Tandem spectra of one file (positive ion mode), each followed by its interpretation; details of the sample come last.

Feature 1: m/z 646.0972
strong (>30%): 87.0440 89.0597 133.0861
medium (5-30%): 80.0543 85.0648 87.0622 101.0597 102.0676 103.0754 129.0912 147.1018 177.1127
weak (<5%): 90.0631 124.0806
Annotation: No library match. No formula scored well. Fragments with one fitting formula: 147.1018 C7H15O3+, 129.0912 C7H13O2+, 103.0754 C5H11O2+, 101.0597 C5H9O2+, 89.0597 C4H9O2+, 87.0440 C4H7O2+, 85.0648 C5H9O+. Possible markers: 89.0597 (polyethylene glycol unit). Observed at 9.0 min.

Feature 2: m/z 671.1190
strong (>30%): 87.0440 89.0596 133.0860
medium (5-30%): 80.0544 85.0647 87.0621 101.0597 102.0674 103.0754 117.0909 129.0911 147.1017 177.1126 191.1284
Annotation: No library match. Formula candidates: C38H23O12+ 0.28. Fragments with one fitting formula: 147.1017 C7H15O3+, 129.0911 C7H13O2+, 117.0909 C6H13O2+, 103.0754 C5H11O2+, 101.0597 C5H9O2+, 89.0596 C4H9O2+, 87.0440 C4H7O2+, 85.0647 C5H9O+. Possible markers: 89.0596 (polyethylene glycol unit). Observed at 9.1 min.

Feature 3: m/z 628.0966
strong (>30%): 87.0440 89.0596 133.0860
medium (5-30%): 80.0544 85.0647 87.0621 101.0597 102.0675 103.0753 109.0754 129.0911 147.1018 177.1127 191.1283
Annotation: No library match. No formula scored well. Fragments with one fitting formula: 147.1018 C7H15O3+, 129.0911 C7H13O2+, 103.0753 C5H11O2+, 101.0597 C5H9O2+, 89.0596 C4H9O2+, 87.0440 C4H7O2+, 85.0647 C5H9O+. Possible markers: 89.0596 (polyethylene glycol unit). Observed at 9.0 min.

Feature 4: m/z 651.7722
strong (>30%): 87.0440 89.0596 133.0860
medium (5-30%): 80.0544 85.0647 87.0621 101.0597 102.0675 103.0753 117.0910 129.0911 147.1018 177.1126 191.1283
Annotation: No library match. No formula scored well. Fragments with one fitting formula: 147.1018 C7H15O3+, 129.0911 C7H13O2+, 117.0910 C6H13O2+, 103.0753 C5H11O2+, 101.0597 C5H9O2+, 89.0596 C4H9O2+, 87.0440 C4H7O2+, 85.0647 C5H9O+. Possible markers: 89.0596 (polyethylene glycol unit). Observed at 9.0 min.

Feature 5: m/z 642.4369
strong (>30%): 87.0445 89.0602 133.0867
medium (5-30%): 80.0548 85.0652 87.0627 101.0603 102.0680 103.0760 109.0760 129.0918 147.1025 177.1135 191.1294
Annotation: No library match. No formula scored well. Fragments with one fitting formula: 109.0760 C6H9N2+, 103.0760 C5H11O2+, 101.0603 C5H9O2+, 89.0602 C4H9O2+, 87.0445 C4H7O2+, 85.0652 C5H9O+. Possible markers: 89.0602 (polyethylene glycol unit). Observed at 9.0 min.

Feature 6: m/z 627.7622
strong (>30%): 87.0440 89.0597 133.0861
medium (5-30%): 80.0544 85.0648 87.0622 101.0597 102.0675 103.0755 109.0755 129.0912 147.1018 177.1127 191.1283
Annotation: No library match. No formula scored well. Fragments with one fitting formula: 147.1018 C7H15O3+, 129.0912 C7H13O2+, 103.0755 C5H11O2+, 101.0597 C5H9O2+, 89.0597 C4H9O2+, 87.0440 C4H7O2+, 85.0648 C5H9O+. Possible markers: 89.0597 (polyethylene glycol unit). Observed at 9.0 min.

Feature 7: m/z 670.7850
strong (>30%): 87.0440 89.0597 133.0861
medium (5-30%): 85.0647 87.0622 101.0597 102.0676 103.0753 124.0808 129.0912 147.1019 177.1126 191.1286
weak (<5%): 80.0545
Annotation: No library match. No formula scored well. Fragments with one fitting formula: 147.1019 C7H15O3+, 129.0912 C7H13O2+, 103.0753 C5H11O2+, 101.0597 C5H9O2+, 89.0597 C4H9O2+, 87.0440 C4H7O2+, 85.0647 C5H9O+. Possible markers: 89.0597 (polyethylene glycol unit). Observed at 9.1 min.

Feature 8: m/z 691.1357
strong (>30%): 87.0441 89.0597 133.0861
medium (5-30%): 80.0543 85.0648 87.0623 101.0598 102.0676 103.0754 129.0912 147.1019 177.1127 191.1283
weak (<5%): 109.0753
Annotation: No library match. Formula candidates: C27H31O21+ 0.87. The first would be C27H30O21 as [M+H]+. Assuming C27H31O21+: assigned ions: 191.1283 C9H19O4+, 177.1127 C8H17O4+, 147.1019 C7H15O3+, 129.0912 C7H13O2+, 103.0754 C5H11O2+, 101.0598 C5H9O2+, 89.0597 C4H9O2+, 87.0441 C4H7O2+, 85.0648 C5H9O+. Observed at 9.1 min.

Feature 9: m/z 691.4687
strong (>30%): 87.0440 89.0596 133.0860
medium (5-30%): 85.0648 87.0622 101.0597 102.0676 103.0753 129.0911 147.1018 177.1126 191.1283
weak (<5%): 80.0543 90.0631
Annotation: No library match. No formula scored well. Fragments with one fitting formula: 147.1018 C7H15O3+, 129.0911 C7H13O2+, 103.0753 C5H11O2+, 101.0597 C5H9O2+, 89.0596 C4H9O2+, 87.0440 C4H7O2+, 85.0648 C5H9O+. Possible markers: 89.0596 (polyethylene glycol unit). Observed at 9.1 min.

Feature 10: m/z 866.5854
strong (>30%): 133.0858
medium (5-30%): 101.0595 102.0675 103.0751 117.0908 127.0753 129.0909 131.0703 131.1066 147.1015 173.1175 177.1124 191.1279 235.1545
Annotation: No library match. No formula scored well. Fragments with one fitting formula: 173.1175 C9H17O3+, 147.1015 C7H15O3+, 131.1066 C7H15O2+, 131.0703 C6H11O3+, 129.0909 C7H13O2+, 127.0753 C7H11O2+, 117.0908 C6H13O2+, 103.0751 C5H11O2+, 101.0595 C5H9O2+. Observed at 9.1 min.

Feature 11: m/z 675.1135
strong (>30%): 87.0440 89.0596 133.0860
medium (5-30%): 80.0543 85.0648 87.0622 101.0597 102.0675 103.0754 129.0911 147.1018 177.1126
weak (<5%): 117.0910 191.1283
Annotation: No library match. Formula candidates: C37H23O13+ 0.14. Fragments with one fitting formula: 147.1018 C7H15O3+, 129.0911 C7H13O2+, 103.0754 C5H11O2+, 101.0597 C5H9O2+, 89.0596 C4H9O2+, 87.0440 C4H7O2+, 85.0648 C5H9O+. Possible markers: 89.0596 (polyethylene glycol unit). Observed at 9.0 min.

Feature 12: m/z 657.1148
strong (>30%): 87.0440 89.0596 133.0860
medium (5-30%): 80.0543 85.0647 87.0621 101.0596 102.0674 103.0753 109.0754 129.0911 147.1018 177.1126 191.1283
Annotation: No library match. Formula candidates: C23H29O22+ 0.69. The first would be C23H28O22 as [M+H]+. Assuming C23H29O22+: fragments: 191.1283 C9H19O4+, 177.1126 C8H17O4+, 147.1018 C7H15O3+, 129.0911 C7H13O2+, 103.0753 C5H11O2+, 101.0596 C5H9O2+, 89.0596 C4H9O2+, 87.0440 C4H7O2+, 85.0647 C5H9O+. Observed at 9.0 min.

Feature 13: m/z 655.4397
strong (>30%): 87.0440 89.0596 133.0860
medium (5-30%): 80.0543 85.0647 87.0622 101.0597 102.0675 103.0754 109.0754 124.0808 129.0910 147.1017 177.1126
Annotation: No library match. Formula candidates: C34H64NaO10+ 0.11. Fragments with one fitting formula: 147.1017 C7H15O3+, 129.0910 C7H13O2+, 103.0754 C5H11O2+, 101.0597 C5H9O2+, 89.0596 C4H9O2+, 87.0440 C4H7O2+, 85.0647 C5H9O+. Possible markers: 89.0596 (polyethylene glycol unit). Observed at 9.0 min.

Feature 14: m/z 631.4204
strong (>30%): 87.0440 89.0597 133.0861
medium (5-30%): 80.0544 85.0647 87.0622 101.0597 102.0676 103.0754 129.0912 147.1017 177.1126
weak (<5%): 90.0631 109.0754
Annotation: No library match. Formula candidates: C37H59O8+ 0.32. Fragments with one fitting formula: 147.1017 C7H15O3+, 129.0912 C7H13O2+, 103.0754 C5H11O2+, 101.0597 C5H9O2+, 89.0597 C4H9O2+, 87.0440 C4H7O2+, 85.0647 C5H9O+. Possible markers: 89.0597 (polyethylene glycol unit). Observed at 9.0 min.

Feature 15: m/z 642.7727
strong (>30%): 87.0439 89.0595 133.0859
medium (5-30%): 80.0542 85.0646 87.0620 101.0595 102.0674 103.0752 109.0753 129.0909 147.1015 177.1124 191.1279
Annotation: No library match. No formula scored well. Fragments with one fitting formula: 147.1015 C7H15O3+, 129.0909 C7H13O2+, 103.0752 C5H11O2+, 101.0595 C5H9O2+, 89.0595 C4H9O2+, 87.0439 C4H7O2+, 85.0646 C5H9O+. Possible markers: 89.0595 (polyethylene glycol unit). Observed at 9.0 min.

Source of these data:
Source: Escherichia coli
MS platform: Orbitrap ID-X
Preparation in this study: Culture extracts made by butanol extraction, XAD resin adsorption or methanol pellet extraction; non-targeted LC-MS/MS on an Orbitrap ID-X.
Extract: XAD resin
Medium: M20
Method: Orbitrap ID-X LC-MS/MS
Project: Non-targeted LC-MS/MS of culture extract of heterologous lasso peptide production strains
